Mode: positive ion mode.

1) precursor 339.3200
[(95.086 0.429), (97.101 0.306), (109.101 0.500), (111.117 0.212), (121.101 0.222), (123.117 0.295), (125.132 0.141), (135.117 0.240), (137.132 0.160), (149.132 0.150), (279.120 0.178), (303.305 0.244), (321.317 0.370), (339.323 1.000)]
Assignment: Low-mass fragments fit 137.132 C10H17+, 135.117 C10H15+, 125.132 C9H17+, 123.117 C9H15+, 121.101 C9H13+, 111.117 C8H15+, 109.101 C8H13+, 97.101 C7H13+, 95.086 C7H11+. Retention 33.5 min.

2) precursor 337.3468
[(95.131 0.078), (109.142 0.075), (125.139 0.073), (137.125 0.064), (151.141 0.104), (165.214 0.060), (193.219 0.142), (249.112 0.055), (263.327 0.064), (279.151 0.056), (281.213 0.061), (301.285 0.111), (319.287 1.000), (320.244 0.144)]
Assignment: The ion is C23H45O+. This scan alone may not settle the call. Some main peaks are unassigned, so the spectrum may be mixed. Retention 34.2 min.

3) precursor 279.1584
[(149.023 1.000) <C8H5O3+>]
Assignment: Tentatively Dibutyl phthalate, CCCCOC(=O)c1ccccc1C(=O)OCCCC or a related isomer (C16H22O4, [M+H]+). Likely class: Benzene and substituted derivatives. Retention 33.5 min.
Ranked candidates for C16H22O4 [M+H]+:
- 0.51 Dibutyl phthalate, CCCCOC(=O)c1ccccc1C(=O)OCCCC
- 0.07 Diisobutyl phthalate, CC(C)COC(=O)c1ccccc1C(=O)OCC(C)C
- 0.05 MEHP, CCCCC(CC)COC(=O)c1ccccc1C(=O)O
- 0.37 other

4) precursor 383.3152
[(95.086 0.310) <C7H11+>, (97.101 0.177) <C7H13+>, (109.101 0.246) <C8H13+>, (111.117 0.115) <C8H15+>, (116.071 0.069), (123.117 0.154) <C9H15+>, (137.133 0.072) <C10H17+>, (249.258 0.046) <C18H33+>, (267.268 0.195) <C18H35O+>, (323.354 0.040), (324.334 0.041), (354.374 0.117), (355.377 0.074), (383.315 1.000) <C23H43O4+ (precursor)>]
Assignment: Best ion formula, uncertain: C23H43O4+. Retention 33.7 min.

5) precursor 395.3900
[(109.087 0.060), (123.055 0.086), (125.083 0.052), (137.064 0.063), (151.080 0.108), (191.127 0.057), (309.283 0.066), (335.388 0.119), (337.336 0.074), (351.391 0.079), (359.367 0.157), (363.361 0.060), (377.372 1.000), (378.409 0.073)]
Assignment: The ion is C26H51O2+. This scan alone may not settle the call. Some main peaks are unassigned, so the spectrum may be mixed. Retention 33.5 min.

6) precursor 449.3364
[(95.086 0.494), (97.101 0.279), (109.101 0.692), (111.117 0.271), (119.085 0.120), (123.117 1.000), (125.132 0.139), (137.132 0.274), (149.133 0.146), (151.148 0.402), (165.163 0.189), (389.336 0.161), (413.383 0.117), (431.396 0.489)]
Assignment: Low-mass fragments fit 151.148 C11H19+, 149.133 C11H17+, 137.132 C10H17+, 125.132 C9H17+, 123.117 C9H15+, 119.085 C9H11+, 111.117 C8H15+, 109.101 C8H13+, 97.101 C7H13+, 95.086 C7H11+. Formula candidates: C26H45N2O4+ (79% of fragment height). Retention 34.0 min.

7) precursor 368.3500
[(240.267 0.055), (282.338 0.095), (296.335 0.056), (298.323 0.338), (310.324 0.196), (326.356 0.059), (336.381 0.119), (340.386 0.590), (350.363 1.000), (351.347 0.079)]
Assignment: Best ion formula, uncertain: C23H46NO2+. This scan alone may not settle the call. Some main peaks are unassigned, so the spectrum may be mixed. Retention 33.6 min.

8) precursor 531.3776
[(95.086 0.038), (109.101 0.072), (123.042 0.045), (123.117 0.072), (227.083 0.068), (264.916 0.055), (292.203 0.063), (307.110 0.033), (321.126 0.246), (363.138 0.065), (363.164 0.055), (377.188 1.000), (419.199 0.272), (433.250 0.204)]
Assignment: Low-mass fragments fit 123.117 C9H15+, 109.101 C8H13+. Retention 33.9 min.

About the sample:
Organism or sample type: Homo sapiens
MS platform: LTQ Orbitrap Velos
Sample: method: lipidomics LC-MS/MS, HSST3 column, positive mode; treatment: icMERS-CoV infection; time: 24 h; material: primary lung fibroblasts
Dataset: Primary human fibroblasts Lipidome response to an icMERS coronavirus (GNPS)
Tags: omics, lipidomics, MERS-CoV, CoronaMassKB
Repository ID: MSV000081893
